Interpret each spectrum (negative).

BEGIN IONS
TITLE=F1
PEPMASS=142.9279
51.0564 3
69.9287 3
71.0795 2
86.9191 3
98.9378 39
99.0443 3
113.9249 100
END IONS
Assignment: Likely inorganic or metal-containing ion. RT = 40.7 min Collision energy 21.5.

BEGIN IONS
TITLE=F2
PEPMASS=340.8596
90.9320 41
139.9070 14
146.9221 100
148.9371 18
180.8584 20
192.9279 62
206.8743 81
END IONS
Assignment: Likely inorganic or metal-containing ion. RT = 40.6 min Collision energy 21.5.

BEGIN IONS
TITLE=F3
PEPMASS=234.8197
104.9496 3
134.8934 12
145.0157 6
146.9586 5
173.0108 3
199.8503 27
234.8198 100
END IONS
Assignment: Likely inorganic or metal-containing ion. RT = 40.6 min Collision energy 21.5.

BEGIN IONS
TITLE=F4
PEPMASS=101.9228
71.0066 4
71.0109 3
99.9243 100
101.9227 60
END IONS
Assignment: Likely inorganic or metal-containing ion. A better scan would help confirm this. The spectrum may be mixed. RT = 40.7 min Collision energy 21.5.

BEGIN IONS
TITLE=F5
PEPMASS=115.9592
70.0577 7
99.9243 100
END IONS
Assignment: Likely inorganic or metal-containing ion. A better scan would help confirm this. The spectrum may be mixed. RT = 40.6 min Collision energy 21.5.

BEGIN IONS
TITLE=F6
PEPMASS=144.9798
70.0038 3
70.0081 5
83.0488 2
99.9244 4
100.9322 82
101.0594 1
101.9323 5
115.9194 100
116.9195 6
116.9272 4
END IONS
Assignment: Likely inorganic or metal-containing ion. The spectrum may be mixed. RT = 40.7 min Collision energy 21.5.

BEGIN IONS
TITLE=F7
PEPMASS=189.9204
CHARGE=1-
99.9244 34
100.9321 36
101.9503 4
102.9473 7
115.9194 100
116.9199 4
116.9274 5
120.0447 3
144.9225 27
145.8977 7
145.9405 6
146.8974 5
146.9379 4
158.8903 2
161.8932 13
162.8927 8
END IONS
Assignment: Likely inorganic or metal-containing ion. RT = 40.7 min Collision energy 21.5.

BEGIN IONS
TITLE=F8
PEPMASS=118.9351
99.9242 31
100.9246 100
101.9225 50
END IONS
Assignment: Likely inorganic or metal-containing ion. A better scan would help confirm this. The spectrum may be mixed. RT = 40.7 min Collision energy 21.5.

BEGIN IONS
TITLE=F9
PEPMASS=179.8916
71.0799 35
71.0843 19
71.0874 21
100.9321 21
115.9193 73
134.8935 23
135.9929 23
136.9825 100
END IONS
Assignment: Likely inorganic or metal-containing ion. RT = 40.6 min Collision energy 21.5.

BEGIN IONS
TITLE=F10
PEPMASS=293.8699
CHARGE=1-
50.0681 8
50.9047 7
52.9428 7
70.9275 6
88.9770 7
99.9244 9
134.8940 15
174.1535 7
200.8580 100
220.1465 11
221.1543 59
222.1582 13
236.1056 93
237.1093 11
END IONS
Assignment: Likely inorganic or metal-containing ion. RT = 40.6 min Collision energy 21.5.

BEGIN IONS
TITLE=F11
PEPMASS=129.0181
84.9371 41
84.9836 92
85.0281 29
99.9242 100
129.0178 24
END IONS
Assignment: Likely inorganic or metal-containing ion. The spectrum may be mixed. RT = 40.6 min Collision energy 21.5.

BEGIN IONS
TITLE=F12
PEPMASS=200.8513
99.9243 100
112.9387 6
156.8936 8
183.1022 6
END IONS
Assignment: Likely inorganic or metal-containing ion. A better scan would help confirm this. The spectrum may be mixed. RT = 40.7 min Collision energy 21.5.

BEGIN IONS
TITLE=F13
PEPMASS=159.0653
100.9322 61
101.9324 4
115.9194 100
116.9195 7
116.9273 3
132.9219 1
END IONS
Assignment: Likely inorganic or metal-containing ion. The spectrum may be mixed. RT = 40.7 min Collision energy 21.5.

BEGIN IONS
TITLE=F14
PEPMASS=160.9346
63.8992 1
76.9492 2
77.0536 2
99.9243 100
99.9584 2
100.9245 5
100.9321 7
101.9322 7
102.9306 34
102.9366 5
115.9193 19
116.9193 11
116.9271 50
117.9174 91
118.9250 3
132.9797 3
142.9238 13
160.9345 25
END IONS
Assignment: Likely inorganic or metal-containing ion. The spectrum may be mixed. RT = 40.7 min Collision energy 21.5.

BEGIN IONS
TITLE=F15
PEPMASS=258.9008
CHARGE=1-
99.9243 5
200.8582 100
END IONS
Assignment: Likely inorganic or metal-containing ion. A better scan would help confirm this. RT = 40.7 min Collision energy 21.5.

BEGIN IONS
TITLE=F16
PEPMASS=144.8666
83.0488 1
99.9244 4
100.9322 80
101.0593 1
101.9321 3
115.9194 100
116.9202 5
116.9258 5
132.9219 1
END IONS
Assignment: Likely inorganic or metal-containing ion. The spectrum may be mixed. RT = 40.7 min Collision energy 21.5.

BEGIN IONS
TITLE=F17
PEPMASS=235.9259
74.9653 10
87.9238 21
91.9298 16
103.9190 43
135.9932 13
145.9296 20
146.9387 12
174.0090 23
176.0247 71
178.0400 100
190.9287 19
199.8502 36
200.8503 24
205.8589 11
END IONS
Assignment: Likely inorganic or metal-containing ion. RT = 40.6 min Collision energy 21.5.

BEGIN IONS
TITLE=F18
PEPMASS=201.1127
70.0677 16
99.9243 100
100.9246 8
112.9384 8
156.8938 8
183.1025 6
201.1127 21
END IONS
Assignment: Likely inorganic or metal-containing ion. A better scan would help confirm this. The spectrum may be mixed. RT = 40.6 min Collision energy 21.5.

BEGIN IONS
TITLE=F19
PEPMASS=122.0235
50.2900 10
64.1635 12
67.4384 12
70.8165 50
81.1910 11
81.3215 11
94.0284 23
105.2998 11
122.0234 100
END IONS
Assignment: Likely inorganic or metal-containing ion. A better scan would help confirm this. RT = 40.6 min Collision energy 21.5.

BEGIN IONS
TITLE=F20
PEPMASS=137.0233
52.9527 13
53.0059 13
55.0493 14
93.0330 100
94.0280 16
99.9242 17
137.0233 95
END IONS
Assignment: Likely inorganic or metal-containing ion. A better scan would help confirm this. The spectrum may be mixed. RT = 40.7 min Collision energy 21.5.

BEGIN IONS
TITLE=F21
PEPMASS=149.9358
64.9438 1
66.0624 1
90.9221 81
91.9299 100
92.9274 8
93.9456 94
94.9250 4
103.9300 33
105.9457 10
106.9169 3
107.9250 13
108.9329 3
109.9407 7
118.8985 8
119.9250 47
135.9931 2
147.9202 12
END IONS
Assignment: Likely inorganic or metal-containing ion. RT = 40.7 min Collision energy 21.5.

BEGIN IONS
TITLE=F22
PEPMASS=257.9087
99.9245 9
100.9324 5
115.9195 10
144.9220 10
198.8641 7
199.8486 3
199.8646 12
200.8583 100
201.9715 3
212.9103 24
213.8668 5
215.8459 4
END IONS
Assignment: Likely inorganic or metal-containing ion. RT = 40.6 min Collision energy 21.5.

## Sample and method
Source: Solanum lycopersicum
Mass spectrometer: Thermo Q Exactive Plus Orbitrap
Sample: extract: isopropanol/chloroform/methanol lipid extraction; material: roots; treatment: hypoxia (48 h waterlogging); method: C30 reversed phase, negative mode; strain: Moneymaker; chromatography: Reversed phase; Thermo Accucore C30 (150 x 2.1mm,2.6um)
Dataset: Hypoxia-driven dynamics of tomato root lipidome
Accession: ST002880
